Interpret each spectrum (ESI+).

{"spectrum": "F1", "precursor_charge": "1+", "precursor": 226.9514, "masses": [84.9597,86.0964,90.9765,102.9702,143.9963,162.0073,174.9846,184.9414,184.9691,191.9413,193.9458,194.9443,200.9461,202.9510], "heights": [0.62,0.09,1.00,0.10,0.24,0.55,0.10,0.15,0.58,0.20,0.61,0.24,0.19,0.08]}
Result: Reads as inorganic or metal-containing ion. (p = 0.80). Retention 295 s.

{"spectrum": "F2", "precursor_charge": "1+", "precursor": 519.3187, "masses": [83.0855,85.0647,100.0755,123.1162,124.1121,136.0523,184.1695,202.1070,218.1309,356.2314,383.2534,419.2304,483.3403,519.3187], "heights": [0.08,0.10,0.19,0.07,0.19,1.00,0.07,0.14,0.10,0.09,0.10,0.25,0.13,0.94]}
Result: Tentative formulas, best first: C25H48N2O7P+, score 0.59. The first would be C25H47N2O7P as [M+H]+. Assuming C25H48N2O7P+: main product ions: 419.2304 C19H36N2O6P+, 202.1070 C9H16NO4+, 124.1121 C8H14N+, 100.0755 C5H10NO+. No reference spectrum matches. Retention 293 s.

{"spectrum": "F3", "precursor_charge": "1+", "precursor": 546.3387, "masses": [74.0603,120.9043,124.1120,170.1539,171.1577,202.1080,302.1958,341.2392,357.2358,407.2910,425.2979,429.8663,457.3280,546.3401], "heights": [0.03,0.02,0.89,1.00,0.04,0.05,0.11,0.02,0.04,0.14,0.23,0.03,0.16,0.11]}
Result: Best ion formula, uncertain: C29H49NNaO7+. Another ion of the same compound would help confirm this. (p = 0.55). Retention 294 s.

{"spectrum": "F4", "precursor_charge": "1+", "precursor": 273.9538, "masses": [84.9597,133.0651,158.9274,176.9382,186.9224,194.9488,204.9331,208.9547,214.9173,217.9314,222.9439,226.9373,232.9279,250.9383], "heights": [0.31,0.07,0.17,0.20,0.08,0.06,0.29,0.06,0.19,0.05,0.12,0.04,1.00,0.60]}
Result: Reads as inorganic or metal-containing ion. (p = 0.80). Retention 299 s.

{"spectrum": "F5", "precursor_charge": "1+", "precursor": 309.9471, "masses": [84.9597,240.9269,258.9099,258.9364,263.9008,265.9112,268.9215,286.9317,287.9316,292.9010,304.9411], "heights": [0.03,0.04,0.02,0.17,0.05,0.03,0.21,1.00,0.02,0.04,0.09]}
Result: Reads as inorganic or metal-containing ion. (p = 0.80). Retention 293 s.

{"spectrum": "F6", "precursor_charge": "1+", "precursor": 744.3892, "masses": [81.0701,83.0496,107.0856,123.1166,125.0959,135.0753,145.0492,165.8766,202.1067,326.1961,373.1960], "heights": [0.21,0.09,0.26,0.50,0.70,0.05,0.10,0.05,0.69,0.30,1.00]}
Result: Fragments with one fitting formula: 145.0492 C6H9O4+, 125.0959 C8H13O+, 123.1166 C9H15+, 107.0856 C8H11+, 81.0701 C6H9+. Formula: undetermined. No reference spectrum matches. Retention 299 s.

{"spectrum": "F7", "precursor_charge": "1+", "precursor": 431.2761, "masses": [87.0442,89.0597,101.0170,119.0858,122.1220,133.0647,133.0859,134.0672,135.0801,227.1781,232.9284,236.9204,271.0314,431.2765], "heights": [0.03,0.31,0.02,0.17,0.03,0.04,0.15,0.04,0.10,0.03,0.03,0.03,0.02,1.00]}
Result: Best ion formula, uncertain: C24H40NaO5+. This scan alone may not settle the call. (p = 0.81). Retention 297 s.

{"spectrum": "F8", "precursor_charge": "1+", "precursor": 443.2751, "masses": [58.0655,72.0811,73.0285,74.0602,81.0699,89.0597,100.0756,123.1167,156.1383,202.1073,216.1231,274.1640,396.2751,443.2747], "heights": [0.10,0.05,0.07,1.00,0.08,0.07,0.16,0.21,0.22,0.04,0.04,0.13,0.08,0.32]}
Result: Assigned ions: 156.1383 C9H18NO+, 123.1167 C9H15+, 74.0602 C3H8NO+. Likely formula C22H38N2O7 ([M+H]+, ion C22H39N2O7+). (p = 0.77). Retention 295 s.

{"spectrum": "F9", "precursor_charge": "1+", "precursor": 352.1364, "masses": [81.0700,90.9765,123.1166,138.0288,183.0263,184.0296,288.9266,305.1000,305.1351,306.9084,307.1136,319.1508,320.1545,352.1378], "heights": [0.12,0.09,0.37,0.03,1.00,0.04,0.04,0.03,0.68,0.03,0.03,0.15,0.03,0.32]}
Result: Fragments with one fitting formula: 123.1166 C9H15+, 81.0700 C6H9+. Tentative formulas, best first: C21H22NO2S+, score 0.34; C15H23NNaO7+, score 0.15. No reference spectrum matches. Retention 294 s.

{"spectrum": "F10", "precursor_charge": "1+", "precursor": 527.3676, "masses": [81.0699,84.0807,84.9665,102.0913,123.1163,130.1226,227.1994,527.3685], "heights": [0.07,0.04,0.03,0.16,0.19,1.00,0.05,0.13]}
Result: Fragments with one fitting formula: 130.1226 C7H16NO+, 123.1163 C9H15+, 102.0913 C5H12NO+, 81.0699 C6H9+. Tentative formulas, best first: C28H51N2O7+, score 0.37. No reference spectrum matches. Retention 298 s.

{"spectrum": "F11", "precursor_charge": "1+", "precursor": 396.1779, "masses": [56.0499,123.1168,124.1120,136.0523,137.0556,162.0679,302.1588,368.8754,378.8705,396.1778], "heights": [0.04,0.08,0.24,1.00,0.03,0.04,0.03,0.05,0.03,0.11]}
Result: Fragments with one fitting formula: 124.1120 C8H14N+, 123.1168 C9H15+. Tentative formulas, best first: C16H31NO8P+, score 0.79. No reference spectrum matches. Retention 293 s.

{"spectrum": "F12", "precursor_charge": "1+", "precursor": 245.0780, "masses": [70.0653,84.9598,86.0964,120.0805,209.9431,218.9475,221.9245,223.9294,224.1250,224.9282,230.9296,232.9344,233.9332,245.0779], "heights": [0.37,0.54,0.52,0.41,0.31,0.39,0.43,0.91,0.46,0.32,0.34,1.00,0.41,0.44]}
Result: Fragments with one fitting formula: 86.0964 C5H12N+, 70.0653 C4H8N+. Possible markers: 86.0964 (leucine or isoleucine immonium), 70.0653 (proline immonium). Formula: undetermined. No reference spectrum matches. Retention 293 s.

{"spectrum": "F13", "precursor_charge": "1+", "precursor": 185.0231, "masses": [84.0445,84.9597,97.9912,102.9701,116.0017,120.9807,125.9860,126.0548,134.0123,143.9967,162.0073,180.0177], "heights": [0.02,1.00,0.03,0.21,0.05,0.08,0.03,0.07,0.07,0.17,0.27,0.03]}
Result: Likely calcium adduct ion: CaC5H9N2O3+. (p = 0.93). Retention 295 s.

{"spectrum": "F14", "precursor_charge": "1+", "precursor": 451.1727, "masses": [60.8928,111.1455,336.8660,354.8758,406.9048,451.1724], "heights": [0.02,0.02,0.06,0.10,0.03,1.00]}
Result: Best ion formula, uncertain: C24H28NaO7+. Another ion of the same compound would help confirm this. Retention 298 s.

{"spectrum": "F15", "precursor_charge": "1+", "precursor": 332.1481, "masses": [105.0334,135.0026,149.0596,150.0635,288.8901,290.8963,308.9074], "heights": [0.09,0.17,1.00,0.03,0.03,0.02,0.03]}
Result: Tentatively Diethylene glycol dibenzoate, O=C(OCCOCCOC(=O)c1ccccc1)c1ccccc1 (C18H18O5, [M+NH4]+). This scan alone may not settle the call. (p = 0.65). Retention 297 s.
Candidates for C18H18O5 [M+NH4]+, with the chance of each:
- Diethylene glycol dibenzoate, O=C(OCCOCCOC(=O)c1ccccc1)c1ccccc1, p=65%
- something else, p=35%

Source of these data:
Mass spectrometer: Q Exactive
Study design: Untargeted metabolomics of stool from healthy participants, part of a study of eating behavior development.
Method: C18 RP-UHPLC, Q Exactive, positive mode
Run type: blank
Data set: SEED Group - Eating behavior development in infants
